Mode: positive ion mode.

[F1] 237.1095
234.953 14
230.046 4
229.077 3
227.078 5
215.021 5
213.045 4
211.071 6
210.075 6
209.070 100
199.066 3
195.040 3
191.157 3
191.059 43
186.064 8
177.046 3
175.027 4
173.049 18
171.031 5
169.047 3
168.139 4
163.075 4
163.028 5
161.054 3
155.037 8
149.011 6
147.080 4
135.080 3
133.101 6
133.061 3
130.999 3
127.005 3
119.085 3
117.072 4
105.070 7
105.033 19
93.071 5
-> Best ion formula, uncertain: C11H18NaO4+. This ion alone may not settle the call. Some main peaks are unassigned, so the spectrum may be mixed. Retention time: 3.8 min.

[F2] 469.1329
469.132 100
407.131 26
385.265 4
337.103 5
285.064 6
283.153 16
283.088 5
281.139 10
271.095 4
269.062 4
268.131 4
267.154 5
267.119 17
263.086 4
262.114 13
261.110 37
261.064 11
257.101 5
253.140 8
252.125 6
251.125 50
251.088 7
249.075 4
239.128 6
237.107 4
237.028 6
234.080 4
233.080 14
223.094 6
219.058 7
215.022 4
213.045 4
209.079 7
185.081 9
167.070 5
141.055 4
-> Candidate ion formulas, none certain: C16H25N2O14+ 0.28. Retention time: 2.4 min.

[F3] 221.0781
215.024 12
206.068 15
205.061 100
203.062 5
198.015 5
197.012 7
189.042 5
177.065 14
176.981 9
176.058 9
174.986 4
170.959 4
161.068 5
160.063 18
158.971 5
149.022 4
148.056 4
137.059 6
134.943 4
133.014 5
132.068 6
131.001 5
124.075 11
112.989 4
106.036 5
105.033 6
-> Unknown. Retention time: 1.1 min.

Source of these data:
Organism or sample type: Homo sapiens
Mass spectrometer: impact
This injection: clinical group: type 1 diabetes; extract: methanol-water (1:1); material: feces; method: C18 reverse phase, positive ESI, Bruker Maxis Impact
Project: SEED Grants - - Fecal
